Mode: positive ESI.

dict(Id="F1", Pepmass=405.2281, mass=[261.1839,202.1110,177.0919,164.0789,163.0760,145.0656,138.0621,137.0604,132.0518,131.0499,127.0393,109.0290,103.0540], intensity=[9,4,16,5,33,10,9,100,5,21,22,15,7], assignment=["","","C11H13O2+","","C10H11O2+","C10H9O+","","C8H9O2+","","C9H7O+","C6H7O3+","C6H5O2+","C8H7+"])
Interpretation: Ion C23H33O6+, likely [M+H]+ of C23H32O6; structure open. Confidence 0.88. tR 6.8 min.

dict(Id="F2", Pepmass=248.2015, mass=[167.1309,166.1239,153.1116,152.1072,124.0762,112.0774,110.0606,96.0457,95.0499,91.0566,81.0715,79.0559,68.0639,67.0560], intensity=[46,11,9,100,12,7,13,27,22,4,6,7,4,7], assignment=["","C10H16NO+ (C6H10 lost)","","C9H14NO+ (C7H12 lost)","C7H10NO+ (C9H16 lost)","","C6H8NO+ (C10H18 lost)","C5H6NO+ (C11H20 lost)","C6H7O+ (C10H19N lost)","","","","",""])
Interpretation: Likely the lipid FA 12:4 amide of isobutylamine (C16H25NO, [M+H]+). Confidence 0.87. tR 6.8 min.

dict(Id="F3", Pepmass=246.1859, mass=[155.0581,152.1079,145.1022,143.0843,131.0871,130.0779,129.0672,128.0627,117.0692,116.0621,115.0548,105.0702,103.0559,91.0554], intensity=[16,37,40,18,29,31,35,100,45,16,42,61,17,35], assignment=["","C9H14NO+ (C7H10 lost)","C11H13+ (C5H11NO lost)","","C10H11+ (C6H13NO lost)","C10H10+•","","C10H8+•","","C9H8+•","C9H7+ (C7H17NO lost)","C8H9+ (C8H15NO lost)","","C7H7+ (C9H17NO lost)"])
Interpretation: Likely the lipid FA 12:5 amide of isobutylamine (C16H23NO, [M+H]+). Confidence 0.78. tR 6.4 min.

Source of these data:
Source given for the study: food metagenome
Mass spectrometer: maXis
Preparation in this study: Standard ethanol extraction of liquid foods; C18 reversed-phase UHPLC on a Bruker maXis Impact, positive polarity data-dependent MS/MS.
Run details: extract: ethanol; method: C18 RP-UHPLC, positive mode, maXis Impact; material: Tea_leaf_presweetened_with_sugar
Project: GFOP - Food - Plate8 normalLQ
